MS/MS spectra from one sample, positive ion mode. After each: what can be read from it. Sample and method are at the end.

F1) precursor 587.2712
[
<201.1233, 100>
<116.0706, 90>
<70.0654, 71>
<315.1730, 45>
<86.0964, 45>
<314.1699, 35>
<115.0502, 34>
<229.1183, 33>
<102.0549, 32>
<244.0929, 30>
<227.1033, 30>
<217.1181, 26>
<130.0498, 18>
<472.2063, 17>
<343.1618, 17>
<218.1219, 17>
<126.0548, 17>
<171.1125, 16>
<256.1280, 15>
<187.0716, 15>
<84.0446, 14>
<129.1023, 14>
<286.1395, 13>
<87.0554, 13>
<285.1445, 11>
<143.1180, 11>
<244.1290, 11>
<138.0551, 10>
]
By mass alone: 171.1125 C8H15N2O2+, 143.1180 C7H15N2O+, 138.0551 C7H8NO2+, 130.0498 C5H8NO3+, 129.1023 C6H13N2O+, 126.0548 C6H8NO2+, 116.0706 C5H10NO2+, 115.0502 C4H7N2O2+, 102.0549 C4H8NO2+, 87.0554 C3H7N2O+, 86.0964 C5H12N+, 84.0446 C4H6NO+, 70.0654 C4H8N+. Often a marker: 86.0964 (leucine or isoleucine immonium), 70.0654 (proline immonium); isomers are possible. Observed at 120 s.

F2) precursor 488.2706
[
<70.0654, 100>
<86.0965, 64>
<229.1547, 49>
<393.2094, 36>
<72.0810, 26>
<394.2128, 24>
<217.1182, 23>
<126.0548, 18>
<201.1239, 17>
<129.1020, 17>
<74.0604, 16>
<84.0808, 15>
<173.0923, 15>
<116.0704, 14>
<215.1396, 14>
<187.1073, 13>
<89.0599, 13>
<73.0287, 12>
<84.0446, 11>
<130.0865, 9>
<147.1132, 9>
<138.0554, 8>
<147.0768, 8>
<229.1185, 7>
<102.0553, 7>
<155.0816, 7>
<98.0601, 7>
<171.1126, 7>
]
By mass alone: 173.0923 C7H13N2O3+, 171.1126 C8H15N2O2+, 155.0816 C7H11N2O2+, 147.1132 C6H15N2O2+, 147.0768 C5H11N2O3+, 138.0554 C7H8NO2+, 130.0865 C6H12NO2+, 129.1020 C6H13N2O+, 126.0548 C6H8NO2+, 116.0704 C5H10NO2+, 102.0553 C4H8NO2+, 98.0601 C5H8NO+, 89.0599 C4H9O2+, 86.0965 C5H12N+, 84.0808 C5H10N+, 84.0446 C4H6NO+, 74.0604 C3H8NO+, 73.0287 C3H5O2+, 72.0810 C4H10N+, 70.0654 C4H8N+. Often a marker: 86.0965 (leucine or isoleucine immonium), 84.0808 (lysine or pipecolate immonium), 70.0654 (proline immonium); isomers are possible. Ranked ion formulas (unconfirmed): C21H38N5O8+, score 0.16. Observed at 120 s.

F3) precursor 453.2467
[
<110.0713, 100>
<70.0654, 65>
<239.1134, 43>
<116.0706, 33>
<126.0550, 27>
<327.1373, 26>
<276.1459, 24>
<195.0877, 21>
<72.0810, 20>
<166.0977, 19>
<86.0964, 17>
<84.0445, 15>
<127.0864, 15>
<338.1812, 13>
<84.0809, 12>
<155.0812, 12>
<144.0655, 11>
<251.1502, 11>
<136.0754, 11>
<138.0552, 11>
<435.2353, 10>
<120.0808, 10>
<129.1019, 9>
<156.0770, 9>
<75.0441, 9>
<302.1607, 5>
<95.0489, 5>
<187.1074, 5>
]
By mass alone: 156.0770 C6H10N3O2+, 155.0812 C7H11N2O2+, 144.0655 C6H10NO3+, 138.0552 C7H8NO2+, 136.0754 C8H10NO+, 129.1019 C6H13N2O+, 127.0864 C6H11N2O+, 126.0550 C6H8NO2+, 120.0808 C8H10N+, 116.0706 C5H10NO2+, 110.0713 C5H8N3+, 95.0489 C6H7O+, 86.0964 C5H12N+, 84.0809 C5H10N+, 84.0445 C4H6NO+, 75.0441 C3H7O2+, 72.0810 C4H10N+, 70.0654 C4H8N+. Often a marker: 110.0713 (histidine immonium), 86.0964 (leucine or isoleucine immonium), 84.0445 (glutamate or glutamine fragment); isomers are possible. Ranked ion formulas (unconfirmed): C20H33N6O6+, score 0.10. Observed at 120 s.

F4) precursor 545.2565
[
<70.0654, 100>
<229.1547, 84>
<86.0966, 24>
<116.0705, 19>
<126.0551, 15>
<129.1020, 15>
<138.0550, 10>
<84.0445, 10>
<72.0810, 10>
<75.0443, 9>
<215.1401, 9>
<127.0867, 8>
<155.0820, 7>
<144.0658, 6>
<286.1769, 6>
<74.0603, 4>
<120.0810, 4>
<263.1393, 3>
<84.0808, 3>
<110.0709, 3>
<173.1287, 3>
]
By mass alone: 155.0820 C7H11N2O2+, 144.0658 C6H10NO3+, 138.0550 C7H8NO2+, 129.1020 C6H13N2O+, 127.0867 C6H11N2O+, 126.0551 C6H8NO2+, 116.0705 C5H10NO2+, 86.0966 C5H12N+, 84.0445 C4H6NO+, 75.0443 C3H7O2+, 72.0810 C4H10N+, 70.0654 C4H8N+. Often a marker: 86.0966 (leucine or isoleucine immonium), 70.0654 (proline immonium); isomers are possible. Ranked ion formulas (unconfirmed): C22H37N6O10+, score 0.08. Observed at 121 s.

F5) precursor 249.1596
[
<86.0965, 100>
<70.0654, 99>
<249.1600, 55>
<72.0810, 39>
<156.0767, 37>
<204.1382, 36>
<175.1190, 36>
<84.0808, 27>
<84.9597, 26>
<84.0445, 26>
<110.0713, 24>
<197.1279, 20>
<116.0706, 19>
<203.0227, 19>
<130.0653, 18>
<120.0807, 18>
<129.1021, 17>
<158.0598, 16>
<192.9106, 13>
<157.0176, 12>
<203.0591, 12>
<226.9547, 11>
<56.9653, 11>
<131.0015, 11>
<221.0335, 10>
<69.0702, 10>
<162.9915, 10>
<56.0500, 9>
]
Best ion formula, uncertain: C14H21N2O2+. Estimated probability 0.59. Observed at 123 s.
Peaks: m/z 56.0500 C3H6N+ loss of C11H15NO2; m/z 69.0702 C5H9+ loss of C9H12N2O2; m/z 70.0654 C4H8N+ loss of C10H13NO2; m/z 72.0810 C4H10N+ loss of C10H11NO2; m/z 84.0445 C4H6NO+ loss of C10H15NO; m/z 84.0808 C5H10N+ loss of C9H11NO2; m/z 86.0965 C5H12N+ loss of C9H9NO2; m/z 116.0706 C5H10NO2+ loss of C9H11N; m/z 120.0807 C8H10N+ loss of C6H11NO2; m/z 129.1021 C6H13N2O+ loss of C8H8O; m/z 130.0653 C9H8N+ loss of C5H13NO2; m/z 197.1279 C10H17N2O2+ loss of C4H4; m/z 204.1382 C13H18NO+ loss of CH3NO; m/z 249.1600 C14H21N2O2+ (precursor)

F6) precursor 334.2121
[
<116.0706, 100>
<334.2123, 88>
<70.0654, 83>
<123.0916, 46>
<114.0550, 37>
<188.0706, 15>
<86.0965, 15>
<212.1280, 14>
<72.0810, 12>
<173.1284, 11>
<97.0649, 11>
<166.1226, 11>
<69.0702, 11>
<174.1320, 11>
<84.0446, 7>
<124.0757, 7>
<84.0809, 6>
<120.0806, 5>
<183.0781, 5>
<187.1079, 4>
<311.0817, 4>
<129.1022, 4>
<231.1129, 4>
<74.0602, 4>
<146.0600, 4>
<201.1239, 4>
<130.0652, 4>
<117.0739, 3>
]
Ranked ion formulas (unconfirmed): C18H28N3O3+, score 0.74. If right, neutral C18H27N3O3, [M+H]+. Assuming C18H28N3O3+: fragment formulas: 231.1129 C13H15N2O2+, 212.1280 C11H18NO3+, 188.0706 C11H10NO2+, 187.1079 C8H15N2O3+, 173.1284 C8H17N2O2+, 166.1226 C10H16NO+, 129.1022 C6H13N2O+, 124.0757 C7H10NO+, 123.0916 C7H11N2+, 120.0806 C8H10N+, 116.0706 C5H10NO2+, 114.0550 C5H8NO2+, 97.0649 C6H9O+, 86.0965 C5H12N+, 84.0809 C5H10N+, 84.0446 C4H6NO+, 72.0810 C4H10N+, 70.0654 C4H8N+, 69.0702 C5H9+. Observed at 128 s.

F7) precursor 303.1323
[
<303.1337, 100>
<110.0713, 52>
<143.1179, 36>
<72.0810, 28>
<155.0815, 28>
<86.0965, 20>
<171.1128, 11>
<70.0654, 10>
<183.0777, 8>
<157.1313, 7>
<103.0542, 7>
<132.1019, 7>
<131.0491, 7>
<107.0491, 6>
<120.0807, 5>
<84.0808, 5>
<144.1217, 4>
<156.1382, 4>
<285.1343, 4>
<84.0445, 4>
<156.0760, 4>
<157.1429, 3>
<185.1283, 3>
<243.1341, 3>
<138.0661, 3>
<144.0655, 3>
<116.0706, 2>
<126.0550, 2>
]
By mass alone: 171.1128 C8H15N2O2+, 156.1382 C9H18NO+, 156.0760 C6H10N3O2+, 155.0815 C7H11N2O2+, 144.0655 C6H10NO3+, 143.1179 C7H15N2O+, 138.0661 C6H8N3O+, 132.1019 C6H14NO2+, 120.0807 C8H10N+, 110.0713 C5H8N3+, 107.0491 C7H7O+, 103.0542 C8H7+, 86.0965 C5H12N+, 84.0808 C5H10N+, 84.0445 C4H6NO+, 72.0810 C4H10N+, 70.0654 C4H8N+. Often a marker: 110.0713 (histidine immonium), 86.0965 (leucine or isoleucine immonium), 70.0654 (proline immonium); isomers are possible. Observed at 130 s.

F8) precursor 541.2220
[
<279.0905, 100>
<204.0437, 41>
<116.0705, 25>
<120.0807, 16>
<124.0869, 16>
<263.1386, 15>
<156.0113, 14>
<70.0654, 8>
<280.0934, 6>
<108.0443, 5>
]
By mass alone: 124.0869 C6H10N3+, 120.0807 C8H10N+, 116.0705 C5H10NO2+, 108.0443 C6H6NO+, 70.0654 C4H8N+. Often a marker: 120.0807 (phenylalanine immonium); isomers are possible. Ranked ion formulas (unconfirmed): C26H33N6O5S+, score 0.08. Observed at 137 s.

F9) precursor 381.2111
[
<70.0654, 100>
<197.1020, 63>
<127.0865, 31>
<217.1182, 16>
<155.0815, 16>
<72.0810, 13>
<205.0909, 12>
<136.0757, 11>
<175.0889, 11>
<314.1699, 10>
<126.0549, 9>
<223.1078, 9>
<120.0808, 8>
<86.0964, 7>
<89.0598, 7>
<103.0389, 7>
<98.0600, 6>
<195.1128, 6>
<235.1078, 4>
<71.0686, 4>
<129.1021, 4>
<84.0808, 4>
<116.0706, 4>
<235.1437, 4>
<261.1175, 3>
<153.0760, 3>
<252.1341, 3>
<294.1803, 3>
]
Ion C16H30N4NaO5+, likely [M+Na]+ of C16H30N4O5; structure open. This ion alone may not settle the call. Estimated probability 0.74. Observed at 146 s.
Peaks: m/z 70.0654 C4H8N+; m/z 72.0810 C4H10N+; m/z 86.0964 C5H12N+; m/z 89.0598 C4H9O2+; m/z 98.0600 C5H8NO+; m/z 103.0389 C4H7O3+; m/z 120.0808 C8H10N+; m/z 126.0549 C6H8NO2+; m/z 127.0865 C6H11N2O+; m/z 136.0757 C8H10NO+; m/z 155.0815 C7H11N2O2+; m/z 195.1128 C10H15N2O2+ loss of C6H15N2NaO3; m/z 205.0909 C4H14N4NaO4+ loss of C12H16O; m/z 217.1182 C9H17N2O4+ loss of C7H13N2NaO; m/z 223.1078 C11H15N2O3+ loss of C5H15N2NaO2

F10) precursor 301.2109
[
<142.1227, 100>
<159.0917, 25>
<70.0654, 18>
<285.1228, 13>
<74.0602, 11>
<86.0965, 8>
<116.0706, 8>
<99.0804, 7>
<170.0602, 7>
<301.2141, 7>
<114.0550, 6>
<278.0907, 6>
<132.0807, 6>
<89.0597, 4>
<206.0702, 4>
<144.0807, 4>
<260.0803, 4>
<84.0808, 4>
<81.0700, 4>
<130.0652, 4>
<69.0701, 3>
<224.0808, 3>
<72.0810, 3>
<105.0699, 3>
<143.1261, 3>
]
Ion C15H29N2O4+, likely [M+H]+ of C15H28N2O4; structure open. Estimated probability 0.89. Observed at 148 s.
Peaks: m/z 70.0654 C4H8N+; m/z 74.0602 C3H8NO+; m/z 86.0965 C5H12N+; m/z 99.0804 C6H11O+; m/z 114.0550 C5H8NO2+ loss of C10H21NO2; m/z 116.0706 C5H10NO2+ loss of C10H19NO2; m/z 132.0807 C9H10N+ loss of C6H19NO4; m/z 142.1227 C8H16NO+ loss of C7H13NO3; m/z 144.0807 C10H10N+ loss of C5H19NO4; m/z 159.0917 C10H11N2+ loss of C5H18O4; m/z 301.2141 C15H29N2O4+ (precursor)

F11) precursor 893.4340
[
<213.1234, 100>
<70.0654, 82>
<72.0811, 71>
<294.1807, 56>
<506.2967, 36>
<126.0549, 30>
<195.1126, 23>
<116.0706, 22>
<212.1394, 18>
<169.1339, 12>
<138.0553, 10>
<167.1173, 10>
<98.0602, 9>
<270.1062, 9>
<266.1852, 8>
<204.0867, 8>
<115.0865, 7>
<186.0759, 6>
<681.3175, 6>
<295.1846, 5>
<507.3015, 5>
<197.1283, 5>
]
By mass alone: 169.1339 C9H17N2O+, 138.0553 C7H8NO2+, 126.0549 C6H8NO2+, 116.0706 C5H10NO2+, 115.0865 C5H11N2O+, 98.0602 C5H8NO+, 72.0811 C4H10N+, 70.0654 C4H8N+. Often a marker: 70.0654 (proline immonium); isomers are possible. Observed at 149 s.

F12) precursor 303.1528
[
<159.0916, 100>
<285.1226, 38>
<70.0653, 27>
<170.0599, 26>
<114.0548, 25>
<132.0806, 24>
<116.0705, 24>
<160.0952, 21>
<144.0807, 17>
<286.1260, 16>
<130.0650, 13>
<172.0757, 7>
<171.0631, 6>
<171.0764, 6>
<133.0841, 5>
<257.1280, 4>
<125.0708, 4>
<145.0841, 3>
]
Likely trp-pro, NC(Cc1c[nH]c2ccccc12)C(=O)N1CCCC1C(=O)O or a close isomer (C16H19N3O3, [M+H]+). The selected precursor is its M+1 isotope peak. Estimated probability 0.77. Observed at 153 s.

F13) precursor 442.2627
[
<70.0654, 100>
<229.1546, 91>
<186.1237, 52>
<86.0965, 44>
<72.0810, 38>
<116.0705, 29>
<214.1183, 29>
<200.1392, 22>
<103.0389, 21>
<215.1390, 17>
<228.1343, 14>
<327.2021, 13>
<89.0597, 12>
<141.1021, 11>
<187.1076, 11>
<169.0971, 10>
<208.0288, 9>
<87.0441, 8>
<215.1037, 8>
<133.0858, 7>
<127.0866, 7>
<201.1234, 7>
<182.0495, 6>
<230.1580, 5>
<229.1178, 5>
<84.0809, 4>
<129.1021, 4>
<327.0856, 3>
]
By mass alone: 169.0971 C8H13N2O2+, 141.1021 C7H13N2O+, 127.0866 C6H11N2O+, 116.0705 C5H10NO2+, 103.0389 C4H7O3+, 89.0597 C4H9O2+, 87.0441 C4H7O2+, 86.0965 C5H12N+, 72.0810 C4H10N+, 70.0654 C4H8N+. Often a marker: 86.0965 (leucine or isoleucine immonium), 70.0654 (proline immonium); isomers are possible. Observed at 158 s.

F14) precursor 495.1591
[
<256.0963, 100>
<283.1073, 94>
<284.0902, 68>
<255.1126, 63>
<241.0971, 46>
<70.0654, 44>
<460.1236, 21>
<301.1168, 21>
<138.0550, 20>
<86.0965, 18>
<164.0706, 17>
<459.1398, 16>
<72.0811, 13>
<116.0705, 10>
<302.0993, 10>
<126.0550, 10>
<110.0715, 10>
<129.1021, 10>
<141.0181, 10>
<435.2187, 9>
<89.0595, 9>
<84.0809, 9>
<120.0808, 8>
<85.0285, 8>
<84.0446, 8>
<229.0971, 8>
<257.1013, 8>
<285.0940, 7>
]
Best ion formula, uncertain: C22H27N2O11+. Estimated probability 0.54. Observed at 174 s.
Peaks: m/z 70.0654 C4H8N+; m/z 72.0811 C4H10N+; m/z 84.0446 C4H6NO+; m/z 84.0809 C5H10N+; m/z 85.0285 C4H5O2+; m/z 86.0965 C5H12N+; m/z 89.0595 C4H9O2+; m/z 116.0705 C5H10NO2+; m/z 120.0808 C8H10N+; m/z 126.0550 C6H8NO2+; m/z 129.1021 C6H13N2O+; m/z 138.0550 C7H8NO2+; m/z 141.0181 C6H5O4+; m/z 164.0706 C9H10NO2+; m/z 229.0971 C13H13N2O2+; m/z 241.0971 C14H13N2O2+; m/z 255.1126 C15H15N2O2+; m/z 256.0963 C15H14NO3+; m/z 283.1073 C16H15N2O3+; m/z 302.0993 C13H18O8+•; m/z 459.1398 C22H23N2O9+ loss of 2 H2O; m/z 460.1236 C22H22NO10+ loss of H2O + NH3

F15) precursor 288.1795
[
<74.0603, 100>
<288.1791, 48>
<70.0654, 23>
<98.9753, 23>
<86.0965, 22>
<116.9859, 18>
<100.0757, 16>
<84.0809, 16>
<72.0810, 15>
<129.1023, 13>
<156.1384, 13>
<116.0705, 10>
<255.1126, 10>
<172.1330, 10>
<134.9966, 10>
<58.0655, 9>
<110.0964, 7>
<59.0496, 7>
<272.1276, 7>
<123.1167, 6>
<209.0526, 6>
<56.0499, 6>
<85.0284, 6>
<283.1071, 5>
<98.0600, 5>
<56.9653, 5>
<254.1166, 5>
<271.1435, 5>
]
Ion C14H26NO5+, likely [M+H]+ of C14H25NO5; structure open. A better scan would help confirm this. Estimated probability 0.71. Observed at 176 s.
Peaks: m/z 56.0499 C3H6N+; m/z 58.0655 C3H8N+; m/z 59.0496 C3H7O+; m/z 70.0654 C4H8N+; m/z 72.0810 C4H10N+; m/z 74.0603 C3H8NO+; m/z 84.0809 C5H10N+; m/z 85.0284 C4H5O2+; m/z 86.0965 C5H12N+; m/z 98.0600 C5H8NO+ loss of C9H18O4; m/z 100.0757 C5H10NO+ loss of C9H16O4; m/z 110.0964 C7H12N+ loss of C7H14O5; m/z 116.0705 C5H10NO2+ loss of C9H16O3; m/z 123.1167 C9H15+ loss of C5H11NO5; m/z 156.1384 C9H18NO+ loss of C5H8O4; m/z 172.1330 C9H18NO2+ loss of C5H8O3; m/z 288.1791 C14H26NO5+ (precursor)

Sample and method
Organism or sample type: Homo sapiens
Instrument: Q Exactive
Study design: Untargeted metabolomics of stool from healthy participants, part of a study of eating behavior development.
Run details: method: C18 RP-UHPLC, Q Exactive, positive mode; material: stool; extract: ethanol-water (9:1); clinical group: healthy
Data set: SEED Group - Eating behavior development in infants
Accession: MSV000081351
